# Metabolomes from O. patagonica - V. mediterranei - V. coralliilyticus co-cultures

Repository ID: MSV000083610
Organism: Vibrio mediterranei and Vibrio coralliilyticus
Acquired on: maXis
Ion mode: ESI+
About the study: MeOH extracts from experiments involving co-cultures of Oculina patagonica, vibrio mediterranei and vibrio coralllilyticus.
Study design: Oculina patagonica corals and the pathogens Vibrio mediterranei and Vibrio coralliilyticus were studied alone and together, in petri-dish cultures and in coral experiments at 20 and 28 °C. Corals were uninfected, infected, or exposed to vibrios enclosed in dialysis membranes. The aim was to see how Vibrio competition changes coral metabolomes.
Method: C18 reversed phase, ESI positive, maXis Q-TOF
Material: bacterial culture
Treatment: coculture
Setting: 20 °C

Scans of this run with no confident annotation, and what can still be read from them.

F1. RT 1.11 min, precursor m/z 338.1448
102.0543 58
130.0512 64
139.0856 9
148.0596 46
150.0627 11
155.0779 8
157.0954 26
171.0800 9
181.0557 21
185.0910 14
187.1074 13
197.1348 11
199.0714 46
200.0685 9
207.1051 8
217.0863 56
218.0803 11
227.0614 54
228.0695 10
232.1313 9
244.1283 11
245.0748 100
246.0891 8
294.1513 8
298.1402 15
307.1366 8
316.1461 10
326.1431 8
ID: Small ions: 102.0543 C4H8NO2+.

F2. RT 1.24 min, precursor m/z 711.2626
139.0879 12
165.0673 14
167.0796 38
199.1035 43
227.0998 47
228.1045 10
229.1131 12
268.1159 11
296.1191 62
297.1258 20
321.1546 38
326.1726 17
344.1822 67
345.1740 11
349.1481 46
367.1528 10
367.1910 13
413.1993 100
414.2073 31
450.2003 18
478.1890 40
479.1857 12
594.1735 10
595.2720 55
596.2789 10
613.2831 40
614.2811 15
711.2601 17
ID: Neutral losses: H3PO4 to 613.2831. Small ions: 139.0879 C7H11N2O+.

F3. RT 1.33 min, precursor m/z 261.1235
96.0488 9
107.0496 100 C7H7O+
108.0560 31
113.0734 18
114.0582 9
118.0667 9
119.0529 16
120.0824 20
122.0615 9 C7H8NO+
129.1030 10 C6H13N2O+
130.0714 14
136.0779 79
137.0771 10
147.0344 11
147.1115 13
148.0459 11
153.0565 9
153.0734 10
154.0745 50
155.0803 39 C7H11N2O2+
157.1351 22
158.1044 11
162.1074 9
188.1068 28 C12H14NO+
213.0983 13
226.1700 9
233.1237 13
244.0908 9
ID: Tentatively cyclo(tyrosyl-prolyl), O=C1NC(Cc2ccc(O)cc2)C(=O)N2CCCC12 or a related isomer (C14H16N2O3, [M+H]+). Class: Carboxylic acids and derivatives.
Ranked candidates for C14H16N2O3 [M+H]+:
cyclo(tyrosyl-prolyl), O=C1NC(Cc2ccc(O)cc2)C(=O)N2CCCC12, p=0.57
other, p=0.43

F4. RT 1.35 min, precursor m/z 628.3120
104.0529 11 C4H10NS+
127.0486 8
129.1051 7
130.0821 5
141.0974 3
147.1139 13 C6H15N2O2+
169.0944 5
173.0909 5
185.0502 4
185.0817 4
185.1229 4
201.1176 4 C8H17N4S+
226.1478 21
227.1166 5
238.1121 7
244.1196 5
244.1638 100
245.1696 19
253.1400 4
314.1148 30
315.1335 8
315.1949 11
339.0752 4
345.1480 6
366.2259 4
400.2206 4
533.2206 4
626.0449 4
ID: Ion C27H46N7O8S+, likely [M+H]+ of C27H45N7O8S; structure open. Class: Polypeptides. A better scan would help confirm this.
Ranked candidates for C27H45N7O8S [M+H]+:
CSCCC(NC(=O)C(C)NC(=O)C1CCC(=O)N1)C(=O)NC(C)C(=O)N1CCCC1C(=O)NC(CCCCN)C(=O)O (in silico), p=0.16
other, p=0.84

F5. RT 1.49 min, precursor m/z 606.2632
102.0538 49
140.0704 22 C7H10NO2+
185.0842 13
199.0702 19
200.0598 15
203.1028 84 C8H15N2O4+
217.0823 88 C8H13N2O5+
218.0819 18 C12H12NO3+
225.1127 8
228.0585 9
231.0947 23 C4H15N4O7+
243.1270 18
244.1232 19
245.0780 100 C9H13N2O6+
246.0749 10
248.0564 9
299.0750 18
317.0772 12 C15H13N2O6+
327.1197 10 C14H19N2O7+
335.0884 12
338.0974 8
346.1150 15 C14H20NO9+
356.1024 13 C9H18N5O10+
358.1610 14 C15H24N3O7+
363.0964 10
376.1716 23 C15H26N3O8+
475.1732 15 C23H27N2O9+
606.2692 16 precursor
ID: Ion C24H40N5O13+, likely [M+H]+ of C24H39N5O13; structure open. A better scan would help confirm this.

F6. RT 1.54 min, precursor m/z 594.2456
127.0858 21 C6H11N2O+
132.1000 11
138.0522 100
138.0955 13
155.0785 25
187.0642 12 C6H11N4OS+
202.0540 34 C8H12NO3S+
203.1095 9 C10H19O2S+
213.0829 9 C4H13N4O6+
219.0768 55 C11H11N2O3+
245.0777 14 C9H13N2O6+
247.1293 18 C10H19N2O5+
249.0879 14 C12H13N2O4+
267.1112 9
284.1297 21
310.1010 10
330.0962 13
348.1104 15
358.1594 13
376.1734 9
392.0905 17 C12H18N5O8S+
399.1563 30
400.1323 9
428.1219 9
463.1467 27 C17H27N4O9S+
512.2213 9
523.1868 10 C23H31N4O8S+
530.2343 15
ID: Ion C23H40N5O11S+, likely [M+H]+ of C23H39N5O11S; structure open. A better scan would help confirm this.

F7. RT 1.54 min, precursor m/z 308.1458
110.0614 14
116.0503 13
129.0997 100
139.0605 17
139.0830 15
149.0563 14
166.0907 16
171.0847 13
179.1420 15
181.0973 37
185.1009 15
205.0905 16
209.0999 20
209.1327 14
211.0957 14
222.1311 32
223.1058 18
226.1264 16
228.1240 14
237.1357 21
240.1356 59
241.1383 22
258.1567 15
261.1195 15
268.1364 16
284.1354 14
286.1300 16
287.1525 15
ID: Small ions: 116.0503 C8H6N+, 110.0614 C6H8NO+.

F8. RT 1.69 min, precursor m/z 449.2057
104.0503 41 C7H6N+
105.0598 6
112.0749 16 C6H10NO+
113.0686 6
116.0696 67
117.0718 7
129.0954 6
130.0830 46
131.0858 9
141.0576 15
157.0960 20 C7H13N2O2+
159.0767 8 C6H11N2O3+
167.0809 6 C8H11N2O2+
173.1202 12
175.1055 49
176.1115 13
185.0898 100
186.0866 11 C7H12N3O3+
187.1431 8 C9H19N2O2+
197.1247 13 C5H17N4O4+
199.1049 17 C4H15N4O5+
203.1001 47
204.1087 8
215.0846 10
244.1102 8
247.1121 22 C10H19N2O3S+
248.1137 7
316.1241 7
ID: Tentatively CSCCC(NC(=O)C(NC(=O)C(N)C(C)O)C(C)O)C(=O)N1CCCC1C(=O)O or a related isomer (C18H32N4O7S, [M+H]+). A better scan would help confirm this.
Ranked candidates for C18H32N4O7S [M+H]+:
CSCCC(NC(=O)C(NC(=O)C(N)C(C)O)C(C)O)C(=O)N1CCCC1C(=O)O, p=0.54
other, p=0.46

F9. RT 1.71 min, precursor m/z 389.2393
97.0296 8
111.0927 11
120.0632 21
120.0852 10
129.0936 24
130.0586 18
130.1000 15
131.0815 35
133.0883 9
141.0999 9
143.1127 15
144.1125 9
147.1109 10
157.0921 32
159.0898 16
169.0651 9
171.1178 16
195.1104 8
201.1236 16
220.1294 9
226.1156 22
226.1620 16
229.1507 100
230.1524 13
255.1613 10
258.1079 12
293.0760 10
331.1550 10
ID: Small ions: 171.1178 C13H15+, 144.1125 C6H14N3O+, 111.0927 C6H11N2+, 97.0296 C5H5O2+.

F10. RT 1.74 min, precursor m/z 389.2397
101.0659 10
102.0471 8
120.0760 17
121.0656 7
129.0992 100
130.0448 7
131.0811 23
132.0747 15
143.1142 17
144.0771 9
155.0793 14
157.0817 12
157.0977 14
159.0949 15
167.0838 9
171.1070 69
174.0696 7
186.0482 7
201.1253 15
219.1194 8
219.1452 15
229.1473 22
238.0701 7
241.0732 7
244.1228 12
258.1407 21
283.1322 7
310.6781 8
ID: Best ion formula, uncertain: C17H33N4O6+. This ion alone may not settle the call.

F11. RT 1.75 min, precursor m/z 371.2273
102.0519 7
129.1011 100 C6H13N2O+
130.0969 11 C5H12N3O+
130.1158 10
132.1025 6 C6H14NO2+
133.1171 6
136.0886 7
140.0884 7
148.0631 10
155.0744 7
195.1124 8 C10H15N2O2+
195.1446 6 C6H19N4O3+
197.0415 6
197.1158 11
202.1364 6
222.1273 18 C16H16N+
226.1121 6
226.1520 7
229.1373 9
240.1287 43
241.1351 9 C15H17N2O+
258.1410 14
259.1463 8 C15H19N2O2+
260.1904 11
265.1021 6
270.1964 6
297.0972 6
335.2223 6
ID: Ion formula C17H31N4O5+; adduct and structure open. A better scan would help confirm this.

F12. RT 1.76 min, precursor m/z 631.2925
139.0814 7
147.0691 7
157.0957 8
173.0891 11
183.0896 7
183.1092 11 C4H15N4O4+
185.0879 17
187.0689 7
199.1054 35 C4H15N4O5+
201.0845 8
227.1010 86
228.1076 8
229.1111 13
244.1257 46 C5H18N5O6+
247.1235 16 C17H15N2+
252.1050 8
256.1578 7
270.1045 10
288.1168 8
314.1317 11
326.1686 15
344.1813 100 C15H26N3O6+
345.1837 17
391.2225 8 C21H31N2O5+
413.1904 9
431.2018 19
431.2255 17
631.2852 9
ID: Ion C26H43N6O12+, likely [M+H]+ of C26H42N6O12; structure open. Class: Polypeptides. A better scan would help confirm this.

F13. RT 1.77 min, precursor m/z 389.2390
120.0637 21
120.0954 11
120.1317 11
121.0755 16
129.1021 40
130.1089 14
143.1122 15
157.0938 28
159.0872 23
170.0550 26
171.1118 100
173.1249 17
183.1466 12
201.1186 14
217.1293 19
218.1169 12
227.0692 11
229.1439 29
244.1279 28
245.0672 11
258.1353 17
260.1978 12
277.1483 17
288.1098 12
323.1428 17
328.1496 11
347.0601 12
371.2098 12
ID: Neutral losses: C5H7NO3 to 260.1978. Small ions: 170.0550 C6H8N3O3+.

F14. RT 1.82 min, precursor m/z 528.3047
120.0634 5
171.1056 11
183.1470 66
184.1527 8
199.1036 9 C4H15N4O5+
201.1008 7
211.1429 33
212.1475 16
215.1406 11 C10H19N2O3+
217.1166 100
218.1200 8
229.1239 5 C15H17O2+
244.1651 11 C11H22N3O3+
245.0754 6
251.1208 6
251.1601 8 C10H23N2O5+
257.1046 7 C13H13N4O2+
268.1615 8 C8H22N5O5+
286.1454 6 C17H20NO3+
294.1865 5
300.1499 6 C8H22N5O7+
312.1915 21 C15H26N3O4+
313.1949 6
318.1579 17
319.1430 5
319.1770 7
413.2517 7
415.2100 5 C19H31N2O8+
ID: Ion C24H42N5O8+, likely [M+H]+ of C24H41N5O8; structure open. A better scan would help confirm this.
Ranked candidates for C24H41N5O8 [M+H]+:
CC(C)CC(NC(=O)C1CCCN1)C(=O)NC(C(=O)N1CCCC1C(=O)NC(C(=O)O)C(C)O)C(C)O (in silico), p=0.11
CCC(C)C(NC(=O)C1CCCN1)C(=O)NC(C(=O)N1CCCC1C(=O)NC(C(=O)O)C(C)O)C(C)O (in silico), p=0.04
other, p=0.85

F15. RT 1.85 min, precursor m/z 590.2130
102.0559 54 C4H8NO2+
130.0506 16 C5H8NO3+
148.0583 87
149.0682 15
155.0767 15
167.0783 100
171.0696 19 C6H11N4S+
173.0905 31
183.0780 16 C8H11N2O3+
187.1006 26 C7H15N4S+
188.1138 17 C6H14N5O2+
195.0697 20
201.0878 68 C8H13N2O4+
213.0935 22 C11H17O2S+
215.0824 59
217.1138 20
219.1020 47 C13H15O3+
243.0807 85
244.0826 34
244.1246 19
268.0876 22
324.1263 15
344.1189 21
344.1395 15
348.1209 15
372.1222 89
443.1510 19 C19H27N2O8S+
522.2189 30
ID: Ion C23H36N5O11S+, likely [M+H]+ of C23H35N5O11S; structure open. A better scan would help confirm this.
Ranked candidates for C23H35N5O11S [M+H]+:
CSCCC(NC(=O)C1CCC(=O)N1)C(=O)NC(CCC(=O)O)C(=O)NC(C)C(=O)NC(CCC(=O)O)C(=O)O (in silico), p=0.21
other, p=0.79

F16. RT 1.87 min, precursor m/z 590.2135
102.0553 31 C4H8NO2+
103.0574 13
130.0515 10
148.0594 49
167.0825 100 C8H11N2O2+
183.0733 14
187.1065 11
196.0861 8
198.0967 8 C6H16NO6+
201.0832 15
201.1204 15
215.0872 37
216.0942 8
219.1008 22 C13H15O3+
220.0903 9 C11H14N3S+
243.0779 52
244.0697 14
286.1237 9
330.2034 9 C15H28N3O5+
339.1195 9
341.1519 8
344.1384 9
354.1193 8
372.1288 60
373.1402 8
397.1868 9
522.2244 17
575.2396 8
ID: Ion C23H36N5O11S+, likely [M+H]+ of C23H35N5O11S; structure open. A better scan would help confirm this.
Ranked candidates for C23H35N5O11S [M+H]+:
CSCCC(NC(=O)C1CCC(=O)N1)C(=O)NC(CCC(=O)O)C(=O)NC(C)C(=O)NC(CCC(=O)O)C(=O)O (in silico), p=0.18
other, p=0.82

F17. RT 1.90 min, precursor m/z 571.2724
147.0734 6
185.0542 11
187.1084 100 C8H15N2O3+
188.1048 12
201.1203 25
202.1273 6
217.1280 9 C8H17N4O3+
227.1077 4 C15H15O2+
240.0636 4
240.0952 26 C5H14N5O6+
244.1267 10 C5H18N5O6+
245.1361 5 C8H17N6O3+
253.0747 4
258.1089 15 C10H16N3O5+
259.1149 4
264.0992 4 C12H14N3O4+
268.0945 49
269.0932 9 C15H13N2O3+
285.1142 4
286.1034 30 C11H16N3O6+
287.1057 5
287.1685 4
324.1259 5
339.1779 10
340.1758 5 C17H26NO6+
367.1640 21
385.1711 4
428.2104 11
ID: Best ion formula, uncertain: C24H39N6O10+. A better scan would help confirm this.

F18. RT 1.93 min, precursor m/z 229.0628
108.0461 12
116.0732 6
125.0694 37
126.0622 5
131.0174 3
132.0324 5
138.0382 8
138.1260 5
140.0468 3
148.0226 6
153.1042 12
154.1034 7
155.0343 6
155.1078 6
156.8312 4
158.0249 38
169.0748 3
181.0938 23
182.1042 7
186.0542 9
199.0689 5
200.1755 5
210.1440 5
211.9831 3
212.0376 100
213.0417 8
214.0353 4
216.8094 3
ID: Ion formula C9H13N2O3S+; adduct and structure open. A better scan would help confirm this. Much of the strong signal is not assigned to this ion.

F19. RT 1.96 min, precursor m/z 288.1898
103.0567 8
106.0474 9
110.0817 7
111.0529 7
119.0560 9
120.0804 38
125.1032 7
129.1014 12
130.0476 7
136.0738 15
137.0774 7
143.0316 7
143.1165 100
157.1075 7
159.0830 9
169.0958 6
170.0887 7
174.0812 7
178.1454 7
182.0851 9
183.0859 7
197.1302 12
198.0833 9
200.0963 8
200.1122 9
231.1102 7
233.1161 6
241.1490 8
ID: Best ion formula, uncertain: C13H26N3O4+. A better scan would help confirm this.
